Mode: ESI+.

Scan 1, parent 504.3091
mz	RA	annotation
67.0546	3	C5H7+
69.0703	2	C5H9+
75.0266	3	C3H7S+
81.0702	6	C6H9+
85.0650	3	C5H9O+
93.0700	4	C7H9+
95.0857	6	C7H11+
105.0700	3	C8H9+
107.0856	6	C8H11+
109.1014	9	C8H13+
119.0857	5	C9H11+
121.1013	5	C9H13+
123.0804	1	C8H11O+
123.1168	3	C9H15+
131.0854	2	C10H11+
133.1015	5	C10H13+
135.1167	3	C10H15+
137.0960	2	C9H13O+
145.1015	4	C11H13+
147.1171	6	C11H15+
149.0962	2	C10H13O+
157.1009	2	C12H13+
159.1170	4	C12H15+
161.1327	2	C12H17+
163.1114	2	C11H15O+
173.1325	3	C13H17+
175.1123	2	C12H15O+
175.1482	1	C13H19+
183.1169	1
185.1327	2	C14H17+
187.1484	1	C14H19+
189.1275	2	C13H17O+
199.1479	2	C15H19+
447.3478	2
485.2890	3
504.3117	100	C27H47NNaO4S+ precursor
Best ion formula, uncertain: C27H47NNaO4S+. This ion alone may not settle the call. Confidence 0.56. Retention 4.0 min.

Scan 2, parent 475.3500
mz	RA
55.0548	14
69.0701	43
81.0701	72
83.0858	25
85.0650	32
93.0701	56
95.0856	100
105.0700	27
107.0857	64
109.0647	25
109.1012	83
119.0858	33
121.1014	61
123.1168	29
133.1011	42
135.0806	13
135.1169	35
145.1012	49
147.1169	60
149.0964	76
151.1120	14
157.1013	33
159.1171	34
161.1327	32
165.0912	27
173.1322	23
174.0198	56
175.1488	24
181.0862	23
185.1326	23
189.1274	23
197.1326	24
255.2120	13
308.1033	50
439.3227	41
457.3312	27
By mass alone: 173.1322 C13H17+, 161.1327 C12H17+, 159.1171 C12H15+, 157.1013 C12H13+, 151.1120 C10H15O+, 149.0964 C10H13O+, 147.1169 C11H15+, 145.1012 C11H13+, 135.1169 C10H15+, 133.1011 C10H13+, 123.1168 C9H15+, 121.1014 C9H13+, 119.0858 C9H11+, 109.1012 C8H13+, 107.0857 C8H11+, 105.0700 C8H9+, 95.0856 C7H11+, 93.0701 C7H9+, 85.0650 C5H9O+, 83.0858 C6H11+, 81.0701 C6H9+, 69.0701 C5H9+, 55.0548 C4H7+. Tentative formulas, best first: C23H47N4O6+ 0.11. Retention 4.2 min.

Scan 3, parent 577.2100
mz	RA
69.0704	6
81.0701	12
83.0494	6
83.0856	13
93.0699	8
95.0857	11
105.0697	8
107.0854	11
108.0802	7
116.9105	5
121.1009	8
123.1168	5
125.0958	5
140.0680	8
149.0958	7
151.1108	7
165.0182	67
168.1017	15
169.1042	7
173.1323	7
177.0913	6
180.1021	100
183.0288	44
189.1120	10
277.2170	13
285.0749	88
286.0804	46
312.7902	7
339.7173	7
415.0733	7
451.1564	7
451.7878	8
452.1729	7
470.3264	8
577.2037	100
By mass alone: 173.1323 C13H17+, 123.1168 C9H15+, 121.1009 C9H13+, 108.0802 C7H10N+, 107.0854 C8H11+, 105.0697 C8H9+, 95.0857 C7H11+, 93.0699 C7H9+, 83.0856 C6H11+, 83.0494 C5H7O+, 81.0701 C6H9+, 69.0704 C5H9+. Retention 4.1 min.

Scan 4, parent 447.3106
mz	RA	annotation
69.0702	18	C5H9+
75.0266	100
81.0701	55	C6H9+
92.0529	25
93.0700	30	C7H9+
95.0856	60	C7H11+
105.0700	39	C8H9+
107.0857	42	C8H11+
109.1013	41	C8H13+
119.0855	28	C9H11+
121.1013	35	C9H13+
123.1169	35	C9H15+
131.0857	21	C10H11+
133.0650	30	C9H9O+
133.1013	30	C10H13+
135.1169	32	C10H15+
145.1013	32	C11H13+
147.1170	98	C11H15+
149.1327	28	C11H17+
157.1016	18	C12H13+
159.1171	51	C12H15+
161.1326	36	C12H17+
165.1276	35	C11H17O+
173.1326	23	C13H17+
177.1272	19	C12H17O+
189.1275	20	C13H17O+
335.2367	37	C24H31O+ loss of C3H12O4
337.2530	20	C24H33O+ loss of C3H10O4
343.2642	19	C23H35O2+ loss of C4H8O3
353.2481	68	C24H33O2+ loss of C3H10O3
355.2629	30	C24H35O2+ loss of C3H8O3
371.2591	34	C24H35O3+ loss of C3H8O2
411.2886	50	C27H39O3+ loss of 2 H2O
429.3008	81	C27H41O4+ loss of H2O
430.3033	31
445.2258	18
Best ion formula, uncertain: C27H43O5+. Confidence 0.78. Retention 4.0 min.

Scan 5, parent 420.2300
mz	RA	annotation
57.0704	6	C4H9+
71.0859	12	C5H11+
81.0701	10	C6H9+
85.0649	4
85.1013	6	C6H13+
93.0701	6	C7H9+
95.0857	9	C7H11+
99.0805	10	C6H11O+
105.0700	4	C8H9+
107.0857	7	C8H11+
109.1013	10	C8H13+
119.0855	5	C9H11+
121.1010	7	C9H13+
130.0652	100	C9H8N+
131.0687	8
133.1010	5	C10H13+
135.1168	4	C10H15+
137.0962	5	C9H13O+
139.0755	5	C8H11O2+
145.1012	4	C11H13+
147.1170	6	C11H15+
149.0235	10	C8H5O3+
149.0962	4
157.1009	4
159.1173	6	C12H15+
166.0865	54	C9H12NO2+
167.0893	5
168.1021	15	C9H14NO2+
180.1020	34	C10H14NO2+
273.1596	4
291.1700	22	C16H23N2O3+ loss of C9H7N
295.1436	83	C18H19N2O2+ loss of C7H11NO
296.1466	18
303.1693	6	C17H23N2O3+ loss of C8H7N
339.2318	6
403.2482	4
Ion C25H30N3O3+, likely [M+H]+ of C25H29N3O3; structure open. Confidence 0.78. Retention 4.1 min.

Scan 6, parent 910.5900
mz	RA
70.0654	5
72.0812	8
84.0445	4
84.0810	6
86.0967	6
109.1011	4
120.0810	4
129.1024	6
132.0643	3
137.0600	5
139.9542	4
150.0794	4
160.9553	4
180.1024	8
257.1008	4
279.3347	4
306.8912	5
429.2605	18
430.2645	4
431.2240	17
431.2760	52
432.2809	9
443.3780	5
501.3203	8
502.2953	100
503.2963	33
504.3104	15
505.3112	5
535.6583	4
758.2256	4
By mass alone: 86.0967 C5H12N+, 84.0810 C5H10N+, 72.0812 C4H10N+, 70.0654 C4H8N+. Retention 4.1 min.

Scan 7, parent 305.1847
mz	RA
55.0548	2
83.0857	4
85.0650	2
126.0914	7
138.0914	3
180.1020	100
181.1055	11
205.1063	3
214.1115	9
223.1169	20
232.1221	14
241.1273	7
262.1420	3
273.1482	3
Tentative formulas, best first: C17H25N2O3+ 0.09. Retention 4.2 min.

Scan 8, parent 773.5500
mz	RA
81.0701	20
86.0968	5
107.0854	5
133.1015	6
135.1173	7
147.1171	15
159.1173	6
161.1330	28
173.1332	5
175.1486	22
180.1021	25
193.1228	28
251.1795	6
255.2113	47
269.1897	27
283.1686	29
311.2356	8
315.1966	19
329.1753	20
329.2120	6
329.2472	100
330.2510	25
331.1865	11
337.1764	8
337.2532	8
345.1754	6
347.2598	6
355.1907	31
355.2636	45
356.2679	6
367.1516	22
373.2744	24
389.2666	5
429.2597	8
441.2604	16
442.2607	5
By mass alone: 173.1332 C13H17+, 161.1330 C12H17+, 159.1173 C12H15+, 147.1171 C11H15+, 135.1173 C10H15+, 133.1015 C10H13+, 107.0854 C8H11+, 86.0968 C5H12N+, 81.0701 C6H9+. Retention 4.0 min.

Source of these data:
Species: Rattus norvegicus
Instrument: Q Exactive
Material: feces
Dataset: ONR RatStudy
Tags: Sleep Deprivation
Repository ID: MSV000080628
